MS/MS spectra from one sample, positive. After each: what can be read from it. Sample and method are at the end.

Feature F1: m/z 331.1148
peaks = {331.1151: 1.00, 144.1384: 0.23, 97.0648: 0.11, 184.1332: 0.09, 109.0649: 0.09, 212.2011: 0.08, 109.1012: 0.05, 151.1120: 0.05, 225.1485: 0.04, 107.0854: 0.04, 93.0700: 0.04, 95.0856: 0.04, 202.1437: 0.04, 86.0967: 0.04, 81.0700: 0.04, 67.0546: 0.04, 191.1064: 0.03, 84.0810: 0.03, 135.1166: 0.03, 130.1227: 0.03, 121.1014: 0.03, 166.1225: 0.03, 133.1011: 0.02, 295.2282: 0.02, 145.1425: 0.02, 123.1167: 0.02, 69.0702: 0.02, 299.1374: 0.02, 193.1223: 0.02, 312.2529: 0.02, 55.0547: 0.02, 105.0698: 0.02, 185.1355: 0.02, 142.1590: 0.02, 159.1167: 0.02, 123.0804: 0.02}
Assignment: By mass alone: 159.1167 C12H15+, 151.1120 C10H15O+, 144.1384 C8H18NO+, 135.1166 C10H15+, 130.1227 C7H16NO+, 123.1167 C9H15+, 123.0804 C8H11O+, 121.1014 C9H13+, 109.1012 C8H13+, 109.0649 C7H9O+, 107.0854 C8H11+, 105.0698 C8H9+, 97.0648 C6H9O+, 95.0856 C7H11+, 93.0700 C7H9+, 86.0967 C5H12N+, 84.0810 C5H10N+, 81.0700 C6H9+, 69.0702 C5H9+, 67.0546 C5H7+, 55.0547 C4H7+. Candidate ion formulas, none certain: C14H23N2O3S2+ (score 0.10, explains 94%). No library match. Eluted at 4.4 min.

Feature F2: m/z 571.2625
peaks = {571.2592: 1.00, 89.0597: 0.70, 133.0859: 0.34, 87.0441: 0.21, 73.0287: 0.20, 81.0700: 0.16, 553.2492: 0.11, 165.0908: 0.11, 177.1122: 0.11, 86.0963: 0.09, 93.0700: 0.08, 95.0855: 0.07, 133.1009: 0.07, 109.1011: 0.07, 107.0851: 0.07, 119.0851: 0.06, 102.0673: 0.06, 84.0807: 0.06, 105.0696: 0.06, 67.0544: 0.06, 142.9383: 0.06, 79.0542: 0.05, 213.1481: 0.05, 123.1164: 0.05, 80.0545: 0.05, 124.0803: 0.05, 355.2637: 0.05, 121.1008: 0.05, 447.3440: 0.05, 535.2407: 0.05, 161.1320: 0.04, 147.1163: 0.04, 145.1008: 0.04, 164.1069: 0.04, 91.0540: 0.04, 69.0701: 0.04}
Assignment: By mass alone: 161.1320 C12H17+, 147.1163 C11H15+, 145.1008 C11H13+, 123.1164 C9H15+, 121.1008 C9H13+, 119.0851 C9H11+, 109.1011 C8H13+, 107.0851 C8H11+, 105.0696 C8H9+, 95.0855 C7H11+, 93.0700 C7H9+, 91.0540 C7H7+, 89.0597 C4H9O2+, 87.0441 C4H7O2+, 86.0963 C5H12N+, 84.0807 C5H10N+, 81.0700 C6H9+, 79.0542 C6H7+, 73.0287 C3H5O2+, 69.0701 C5H9+, 67.0544 C5H7+. Candidate ion formulas, none certain: C30H39N2O9+ (score 0.31, explains 92%); C28H40N2NaO9+ (score 0.08, explains 97%). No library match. Eluted at 4.5 min.

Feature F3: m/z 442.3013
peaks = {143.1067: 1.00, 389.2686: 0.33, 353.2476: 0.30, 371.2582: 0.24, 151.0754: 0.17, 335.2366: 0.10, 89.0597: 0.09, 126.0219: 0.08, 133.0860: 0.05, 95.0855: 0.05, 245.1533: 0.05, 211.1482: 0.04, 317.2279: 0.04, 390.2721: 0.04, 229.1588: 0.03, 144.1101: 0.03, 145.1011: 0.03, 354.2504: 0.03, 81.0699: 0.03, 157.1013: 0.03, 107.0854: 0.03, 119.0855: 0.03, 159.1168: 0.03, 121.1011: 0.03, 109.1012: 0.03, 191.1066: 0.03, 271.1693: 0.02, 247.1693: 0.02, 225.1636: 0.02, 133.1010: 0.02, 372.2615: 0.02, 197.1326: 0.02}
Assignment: [M+NH4]+ of C20H40O9; best candidate, uncertain: CCCCCC(=O)OCCOCCOCCOCCOCCOCCOCCO. Eluted at 4.4 min.
Structure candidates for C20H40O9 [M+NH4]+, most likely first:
- CCCCCC(=O)OCCOCCOCCOCCOCCOCCOCCO, p=0.60
- other, p=0.40
Peak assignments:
- 89.0597 = C4H9O2+
- 95.0855 = C7H11+
- 143.1067 = C8H15O2+
- 151.0754 = C9H11O2+
- 211.1482 = C16H19+

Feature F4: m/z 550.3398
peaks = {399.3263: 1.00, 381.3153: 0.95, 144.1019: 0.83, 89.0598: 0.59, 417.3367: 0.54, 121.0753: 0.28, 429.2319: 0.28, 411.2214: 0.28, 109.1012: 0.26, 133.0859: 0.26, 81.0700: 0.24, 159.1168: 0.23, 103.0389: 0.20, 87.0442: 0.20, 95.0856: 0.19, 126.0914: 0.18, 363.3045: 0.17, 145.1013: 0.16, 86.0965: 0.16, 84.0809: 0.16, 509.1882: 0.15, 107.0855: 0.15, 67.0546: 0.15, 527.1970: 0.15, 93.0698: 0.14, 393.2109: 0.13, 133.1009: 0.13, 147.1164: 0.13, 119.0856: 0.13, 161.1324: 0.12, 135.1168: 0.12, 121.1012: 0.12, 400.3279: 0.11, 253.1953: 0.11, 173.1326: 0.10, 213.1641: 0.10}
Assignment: The ion is C27H52NO8S+. Class: Steroids and steroid derivatives. Eluted at 4.5 min.
Peak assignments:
- 67.0546 = C5H7+
- 81.0700 = C6H9+
- 87.0442 = C4H7O2+
- 93.0698 = C7H9+
- 95.0856 = C7H11+
- 103.0389 = C4H7O3+
- 107.0855 = C8H11+
- 109.1012 = C8H13+
- 119.0856 = C9H11+
- 121.1012 = C9H13+
- 135.1168 = C10H15+
- 145.1013 = C11H13+
- 147.1164 = C11H15+
- 159.1168 = C12H15+
- 161.1324 = C12H17+
- 173.1326 = C13H17+
- 213.1641 = C16H21+
- 253.1953 = C19H25+

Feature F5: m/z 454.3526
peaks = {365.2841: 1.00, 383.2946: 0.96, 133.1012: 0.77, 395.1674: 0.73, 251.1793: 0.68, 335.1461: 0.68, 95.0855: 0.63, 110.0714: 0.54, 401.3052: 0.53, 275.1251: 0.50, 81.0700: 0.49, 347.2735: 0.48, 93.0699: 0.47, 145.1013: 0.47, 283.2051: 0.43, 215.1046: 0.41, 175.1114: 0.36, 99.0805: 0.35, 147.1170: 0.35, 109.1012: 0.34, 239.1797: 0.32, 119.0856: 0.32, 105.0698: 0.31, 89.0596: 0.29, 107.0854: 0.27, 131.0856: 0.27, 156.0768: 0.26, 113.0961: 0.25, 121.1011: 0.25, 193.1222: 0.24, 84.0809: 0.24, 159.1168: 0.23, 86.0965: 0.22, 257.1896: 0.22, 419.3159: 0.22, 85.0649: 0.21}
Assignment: Ion formula probably C26H48NO5+. Eluted at 4.5 min.
Peak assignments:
- 81.0700 = C6H9+
- 85.0649 = C5H9O+
- 93.0699 = C7H9+
- 95.0855 = C7H11+
- 99.0805 = C6H11O+
- 105.0698 = C8H9+
- 107.0854 = C8H11+
- 109.1012 = C8H13+
- 113.0961 = C7H13O+
- 119.0856 = C9H11+
- 121.1011 = C9H13+
- 131.0856 = C10H11+
- 145.1013 = C11H13+
- 147.1170 = C11H15+
- 159.1168 = C12H15+
- 175.1114 = C12H15O+
- 193.1222 = C12H17O2+
- 239.1797 = C18H23+
- 365.2841 = C26H37O+ (loss of H11NO4)
- 383.2946 = C26H39O2+ (loss of H9NO3)
- 401.3052 = C26H41O3+ (loss of 2 H2O + NH3)
- 419.3159 = C26H43O4+ (loss of H2O + NH3)

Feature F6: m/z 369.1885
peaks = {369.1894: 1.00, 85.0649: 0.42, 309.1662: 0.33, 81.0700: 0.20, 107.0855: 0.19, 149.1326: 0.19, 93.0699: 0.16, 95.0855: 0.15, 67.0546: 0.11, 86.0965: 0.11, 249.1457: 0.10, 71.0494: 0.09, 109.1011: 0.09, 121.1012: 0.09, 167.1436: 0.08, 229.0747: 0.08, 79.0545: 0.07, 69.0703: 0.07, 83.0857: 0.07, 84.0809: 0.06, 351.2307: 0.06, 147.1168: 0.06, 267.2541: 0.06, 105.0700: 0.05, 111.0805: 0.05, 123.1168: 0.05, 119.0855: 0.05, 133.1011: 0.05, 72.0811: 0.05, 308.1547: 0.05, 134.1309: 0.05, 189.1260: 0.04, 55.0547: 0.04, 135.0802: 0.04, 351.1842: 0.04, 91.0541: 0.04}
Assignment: Precursor loses C6H12O6 to 189.1260. By mass alone: 167.1436 C11H19O+, 149.1326 C11H17+, 147.1168 C11H15+, 123.1168 C9H15+, 121.1012 C9H13+, 119.0855 C9H11+, 111.0805 C7H11O+, 109.1011 C8H13+, 107.0855 C8H11+, 105.0700 C8H9+, 95.0855 C7H11+, 93.0699 C7H9+, 91.0541 C7H7+, 86.0965 C5H12N+, 85.0649 C5H9O+, 84.0809 C5H10N+, 83.0857 C6H11+, 81.0700 C6H9+, 79.0545 C6H7+, 72.0811 C4H10N+, 71.0494 C4H7O+, 69.0703 C5H9+, 67.0546 C5H7+, 55.0547 C4H7+. Formula: undetermined. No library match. Eluted at 4.4 min.

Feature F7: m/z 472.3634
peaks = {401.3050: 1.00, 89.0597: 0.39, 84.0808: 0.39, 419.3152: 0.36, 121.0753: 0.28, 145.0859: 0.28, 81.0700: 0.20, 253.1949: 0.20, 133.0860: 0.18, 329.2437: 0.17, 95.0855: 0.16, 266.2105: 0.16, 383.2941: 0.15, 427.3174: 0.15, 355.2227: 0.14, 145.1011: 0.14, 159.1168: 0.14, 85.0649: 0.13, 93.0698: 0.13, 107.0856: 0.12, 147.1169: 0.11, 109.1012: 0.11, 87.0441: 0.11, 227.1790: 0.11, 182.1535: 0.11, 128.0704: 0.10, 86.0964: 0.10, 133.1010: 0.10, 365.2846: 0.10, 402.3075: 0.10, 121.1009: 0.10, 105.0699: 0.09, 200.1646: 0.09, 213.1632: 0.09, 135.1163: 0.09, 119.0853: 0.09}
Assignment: Ion formula probably C26H50NO6+. This scan alone may not settle the call. Eluted at 4.4 min.
Peak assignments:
- 81.0700 = C6H9+
- 85.0649 = C5H9O+
- 87.0441 = C4H7O2+
- 93.0698 = C7H9+
- 95.0855 = C7H11+
- 105.0699 = C8H9+
- 107.0856 = C8H11+
- 109.1012 = C8H13+
- 119.0853 = C9H11+
- 121.1009 = C9H13+
- 135.1163 = C10H15+
- 145.0859 = C7H13O3+
- 145.1011 = C11H13+
- 147.1169 = C11H15+
- 159.1168 = C12H15+
- 182.1535 = C11H20NO+
- 200.1646 = C11H22NO2+
- 213.1632 = C16H21+
- 227.1790 = C17H23+
- 253.1949 = C19H25+
- 266.2105 = C16H28NO2+
- 383.2941 = C26H39O2+ (loss of H11NO4)
- 401.3050 = C26H41O3+ (loss of H9NO3)
- 419.3152 = C26H43O4+ (loss of 2 H2O + NH3)

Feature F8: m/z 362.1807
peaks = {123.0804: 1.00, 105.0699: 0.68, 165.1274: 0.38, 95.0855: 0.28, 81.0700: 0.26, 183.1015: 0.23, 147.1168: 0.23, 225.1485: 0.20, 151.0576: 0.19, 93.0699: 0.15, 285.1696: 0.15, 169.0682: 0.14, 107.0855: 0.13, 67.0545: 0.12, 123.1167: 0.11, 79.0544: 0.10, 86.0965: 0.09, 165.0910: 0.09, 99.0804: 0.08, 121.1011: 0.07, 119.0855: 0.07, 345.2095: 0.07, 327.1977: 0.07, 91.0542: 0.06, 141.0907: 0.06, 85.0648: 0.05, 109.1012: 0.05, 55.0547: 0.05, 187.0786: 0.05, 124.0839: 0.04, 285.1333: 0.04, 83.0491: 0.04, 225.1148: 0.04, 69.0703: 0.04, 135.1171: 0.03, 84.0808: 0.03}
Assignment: C16H28NO8+; most likely C16H24O8 as [M+NH4]+. No structure assigned. Class: Carboxylic acids and derivatives. Another ion of the same compound would help confirm this. Eluted at 4.5 min.
Peak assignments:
- 55.0547 = C4H7+
- 67.0545 = C5H7+
- 79.0544 = C6H7+
- 81.0700 = C6H9+
- 83.0491 = C5H7O+
- 85.0648 = C5H9O+
- 91.0542 = C7H7+
- 93.0699 = C7H9+
- 95.0855 = C7H11+
- 99.0804 = C6H11O+
- 105.0699 = C8H9+
- 107.0855 = C8H11+
- 109.1012 = C8H13+
- 119.0855 = C9H11+
- 121.1011 = C9H13+
- 123.0804 = C8H11O+
- 123.1167 = C9H15+
- 141.0907 = C8H13O2+
- 147.1168 = C11H15+
- 165.0910 = C10H13O2+ (loss of C6H15NO6)
- 165.1274 = C11H17O+ (loss of C5H11NO7)
- 183.1015 = C10H15O3+ (loss of C6H13NO5)
- 225.1485 = C13H21O3+ (loss of C3H7NO5)
- 285.1333 = C14H21O6+ (loss of C2H7NO2)
- 285.1696 = C15H25O5+ (loss of CH3NO3)

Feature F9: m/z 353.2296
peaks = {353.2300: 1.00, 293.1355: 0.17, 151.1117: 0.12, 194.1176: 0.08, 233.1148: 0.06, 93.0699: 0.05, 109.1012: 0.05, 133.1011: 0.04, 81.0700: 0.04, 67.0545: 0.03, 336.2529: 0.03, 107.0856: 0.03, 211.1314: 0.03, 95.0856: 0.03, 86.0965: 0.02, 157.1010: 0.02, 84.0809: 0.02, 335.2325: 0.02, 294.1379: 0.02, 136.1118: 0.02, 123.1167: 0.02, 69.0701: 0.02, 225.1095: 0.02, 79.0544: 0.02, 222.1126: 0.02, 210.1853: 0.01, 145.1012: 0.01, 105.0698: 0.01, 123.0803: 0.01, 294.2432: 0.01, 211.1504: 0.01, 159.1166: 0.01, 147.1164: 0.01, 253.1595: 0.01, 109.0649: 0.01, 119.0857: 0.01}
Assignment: By mass alone: 159.1166 C12H15+, 157.1010 C12H13+, 151.1117 C10H15O+, 147.1164 C11H15+, 145.1012 C11H13+, 136.1118 C9H14N+, 123.1167 C9H15+, 119.0857 C9H11+, 109.1012 C8H13+, 109.0649 C7H9O+, 107.0856 C8H11+, 105.0698 C8H9+, 95.0856 C7H11+, 93.0699 C7H9+, 86.0965 C5H12N+, 84.0809 C5H10N+, 81.0700 C6H9+, 79.0544 C6H7+, 69.0701 C5H9+, 67.0545 C5H7+. Formula: undetermined. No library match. Eluted at 4.4 min.

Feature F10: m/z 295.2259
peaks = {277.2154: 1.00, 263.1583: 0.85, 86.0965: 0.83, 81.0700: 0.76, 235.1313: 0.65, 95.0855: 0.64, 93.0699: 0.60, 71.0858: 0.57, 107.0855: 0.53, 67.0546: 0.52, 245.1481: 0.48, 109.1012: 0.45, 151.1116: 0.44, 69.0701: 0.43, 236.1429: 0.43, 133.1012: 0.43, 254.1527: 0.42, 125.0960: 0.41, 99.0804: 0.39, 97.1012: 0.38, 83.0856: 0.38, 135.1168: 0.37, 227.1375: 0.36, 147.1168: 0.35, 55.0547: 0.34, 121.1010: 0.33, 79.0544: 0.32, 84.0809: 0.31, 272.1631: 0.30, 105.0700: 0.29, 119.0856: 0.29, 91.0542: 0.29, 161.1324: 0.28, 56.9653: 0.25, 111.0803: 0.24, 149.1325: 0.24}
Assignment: Precursor loses H2O to 277.2154. By mass alone: 161.1324 C12H17+, 151.1116 C10H15O+, 149.1325 C11H17+, 147.1168 C11H15+, 135.1168 C10H15+, 121.1010 C9H13+, 119.0856 C9H11+, 109.1012 C8H13+, 107.0855 C8H11+, 105.0700 C8H9+, 99.0804 C6H11O+, 97.1012 C7H13+, 95.0855 C7H11+, 93.0699 C7H9+, 91.0542 C7H7+, 86.0965 C5H12N+, 84.0809 C5H10N+, 83.0856 C6H11+, 81.0700 C6H9+, 79.0544 C6H7+, 71.0858 C5H11+, 69.0701 C5H9+, 67.0546 C5H7+, 55.0547 C4H7+. Formula: undetermined. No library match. Eluted at 4.4 min.

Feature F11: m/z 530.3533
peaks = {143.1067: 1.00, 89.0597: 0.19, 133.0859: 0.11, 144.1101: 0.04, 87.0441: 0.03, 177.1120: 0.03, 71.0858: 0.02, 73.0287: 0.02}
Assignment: [M+NH4]+ of C24H48O11; best candidate, uncertain: CCCCCC(=O)OCCOCCOCCOCCOCCOCCOCCOCCOCCO. Eluted at 4.5 min.
Structure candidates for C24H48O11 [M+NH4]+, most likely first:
- CCCCCC(=O)OCCOCCOCCOCCOCCOCCOCCOCCOCCO, p=0.68
- other, p=0.32
Peak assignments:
- 89.0597 = C4H9O2+
- 143.1067 = C8H15O2+

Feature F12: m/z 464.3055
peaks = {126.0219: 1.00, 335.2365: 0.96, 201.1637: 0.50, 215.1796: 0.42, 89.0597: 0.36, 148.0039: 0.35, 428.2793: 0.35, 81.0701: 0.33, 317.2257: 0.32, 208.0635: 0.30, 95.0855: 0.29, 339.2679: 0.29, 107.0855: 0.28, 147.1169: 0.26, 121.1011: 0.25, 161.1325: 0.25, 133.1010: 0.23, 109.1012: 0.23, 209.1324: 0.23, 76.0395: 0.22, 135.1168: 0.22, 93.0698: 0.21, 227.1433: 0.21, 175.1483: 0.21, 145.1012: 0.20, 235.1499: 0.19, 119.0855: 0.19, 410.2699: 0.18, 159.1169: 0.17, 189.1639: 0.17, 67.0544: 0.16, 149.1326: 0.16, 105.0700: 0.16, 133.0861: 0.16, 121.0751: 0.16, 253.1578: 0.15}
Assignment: By mass alone: 161.1325 C12H17+, 159.1169 C12H15+, 149.1326 C11H17+, 147.1169 C11H15+, 145.1012 C11H13+, 135.1168 C10H15+, 121.1011 C9H13+, 119.0855 C9H11+, 109.1012 C8H13+, 107.0855 C8H11+, 105.0700 C8H9+, 95.0855 C7H11+, 93.0698 C7H9+, 89.0597 C4H9O2+, 81.0701 C6H9+, 76.0395 C2H6NO2+, 67.0544 C5H7+. Formula: undetermined. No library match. Eluted at 4.4 min.

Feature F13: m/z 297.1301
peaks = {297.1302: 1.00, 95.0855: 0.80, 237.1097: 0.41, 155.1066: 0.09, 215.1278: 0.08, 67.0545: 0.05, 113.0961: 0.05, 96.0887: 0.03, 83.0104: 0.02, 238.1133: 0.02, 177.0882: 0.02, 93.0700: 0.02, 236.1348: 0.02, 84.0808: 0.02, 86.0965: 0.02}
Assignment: C13H22NaO6+; most likely C13H22O6 as [M+Na]+. No structure assigned. Eluted at 4.5 min.
Structure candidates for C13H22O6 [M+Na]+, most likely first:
- (3,5-diacetyloxy-2,4-dimethylpentyl) acetate, CC(=O)OCC(C)C(OC(C)=O)C(C)COC(C)=O, p=0.05
- 2,2-bis(acetyloxymethyl)pentyl acetate, CCCC(COC(C)=O)(COC(C)=O)COC(C)=O, p=0.05
- 4,7-diacetyloxyheptyl acetate, CC(=O)OCCCC(CCCOC(C)=O)OC(C)=O, p=0.04
- other, p=0.86
Peak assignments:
- 67.0545 = C5H7+
- 95.0855 = C7H11+
- 113.0961 = C7H13O+ (loss of C6H9NaO5)
- 155.1066 = C9H15O2+ (loss of C4H7NaO4)
- 215.1278 = C11H19O4+ (loss of C2H3NaO2)
- 237.1097 = C11H18NaO4+ (loss of C2H4O2)
- 297.1302 = precursor

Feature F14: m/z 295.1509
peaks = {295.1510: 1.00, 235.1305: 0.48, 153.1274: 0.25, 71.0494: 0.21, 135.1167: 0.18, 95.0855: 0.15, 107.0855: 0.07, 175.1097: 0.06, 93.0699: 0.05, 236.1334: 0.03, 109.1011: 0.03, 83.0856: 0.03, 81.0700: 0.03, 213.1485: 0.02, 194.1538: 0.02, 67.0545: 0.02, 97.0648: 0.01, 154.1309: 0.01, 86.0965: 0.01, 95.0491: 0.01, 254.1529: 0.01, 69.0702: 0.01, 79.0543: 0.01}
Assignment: C14H24NaO5+; most likely C14H24O5 as [M+Na]+. No structure assigned. This scan alone may not settle the call. Eluted at 4.5 min.
Peak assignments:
- 71.0494 = C4H7O+
- 81.0700 = C6H9+
- 83.0856 = C6H11+
- 93.0699 = C7H9+
- 95.0855 = C7H11+
- 107.0855 = C8H11+ (loss of C6H13NaO5)
- 109.1011 = C8H13+ (loss of C6H11NaO5)
- 135.1167 = C10H15+ (loss of C4H9NaO5)
- 153.1274 = C10H17O+ (loss of C4H7NaO4)
- 175.1097 = C10H16NaO+ (loss of C4H8O4)
- 213.1485 = C12H21O3+ (loss of C2H3NaO2)
- 235.1305 = C12H20NaO3+ (loss of C2H4O2)
- 295.1510 = precursor

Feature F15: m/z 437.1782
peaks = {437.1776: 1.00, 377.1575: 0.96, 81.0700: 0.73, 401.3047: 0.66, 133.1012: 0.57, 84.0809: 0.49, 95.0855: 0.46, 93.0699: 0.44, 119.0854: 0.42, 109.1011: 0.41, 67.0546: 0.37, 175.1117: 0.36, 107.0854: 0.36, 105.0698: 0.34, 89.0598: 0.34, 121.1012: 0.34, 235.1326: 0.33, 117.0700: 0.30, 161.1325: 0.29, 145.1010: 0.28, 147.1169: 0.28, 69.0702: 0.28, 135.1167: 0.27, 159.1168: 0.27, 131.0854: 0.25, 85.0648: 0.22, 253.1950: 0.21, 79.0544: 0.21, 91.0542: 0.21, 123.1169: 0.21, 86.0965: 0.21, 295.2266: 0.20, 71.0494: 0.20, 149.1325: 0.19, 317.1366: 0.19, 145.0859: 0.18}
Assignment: Precursor loses C2H4O2 to 377.1575. By mass alone: 161.1325 C12H17+, 159.1168 C12H15+, 149.1325 C11H17+, 147.1169 C11H15+, 145.1010 C11H13+, 145.0859 C7H13O3+, 135.1167 C10H15+, 131.0854 C10H11+, 123.1169 C9H15+, 121.1012 C9H13+, 119.0854 C9H11+, 117.0700 C9H9+, 109.1011 C8H13+, 107.0854 C8H11+, 105.0698 C8H9+, 95.0855 C7H11+, 93.0699 C7H9+, 91.0542 C7H7+, 89.0598 C4H9O2+, 86.0965 C5H12N+, 85.0648 C5H9O+, 84.0809 C5H10N+, 81.0700 C6H9+, 79.0544 C6H7+, 71.0494 C4H7O+, 69.0702 C5H9+, 67.0546 C5H7+. Formula: undetermined. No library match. Eluted at 4.4 min.

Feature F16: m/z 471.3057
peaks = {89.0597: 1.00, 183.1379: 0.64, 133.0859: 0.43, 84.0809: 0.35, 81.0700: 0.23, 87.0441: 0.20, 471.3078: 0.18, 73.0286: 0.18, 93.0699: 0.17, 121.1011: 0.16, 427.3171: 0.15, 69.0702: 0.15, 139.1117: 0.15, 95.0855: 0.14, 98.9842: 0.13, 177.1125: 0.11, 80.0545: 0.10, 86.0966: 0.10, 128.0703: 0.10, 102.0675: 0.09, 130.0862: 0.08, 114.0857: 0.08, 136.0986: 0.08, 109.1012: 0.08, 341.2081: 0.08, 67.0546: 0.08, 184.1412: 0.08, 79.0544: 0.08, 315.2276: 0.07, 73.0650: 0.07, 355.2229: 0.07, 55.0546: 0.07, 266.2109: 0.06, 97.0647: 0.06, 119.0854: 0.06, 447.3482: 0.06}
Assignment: Precursor loses CO2 to 427.3171. By mass alone: 139.1117 C9H15O+, 130.0862 C6H12NO2+, 121.1011 C9H13+, 119.0854 C9H11+, 109.1012 C8H13+, 97.0647 C6H9O+, 95.0855 C7H11+, 93.0699 C7H9+, 89.0597 C4H9O2+, 87.0441 C4H7O2+, 86.0966 C5H12N+, 84.0809 C5H10N+, 81.0700 C6H9+, 79.0544 C6H7+, 73.0650 C4H9O+, 73.0286 C3H5O2+, 69.0702 C5H9+, 67.0546 C5H7+, 55.0546 C4H7+. Candidate ion formulas, none certain: C24H43N2O7+ (score 0.39, explains 92%). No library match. Eluted at 4.5 min.

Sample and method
Source: Homo sapiens
Mass spectrometer: Q Exactive
Study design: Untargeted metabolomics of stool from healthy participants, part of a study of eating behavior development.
Material: stool
Extract: ethanol-water (9:1)
Method: C18 RP-UHPLC, Q Exactive, positive mode
Clinical group: healthy
Dataset: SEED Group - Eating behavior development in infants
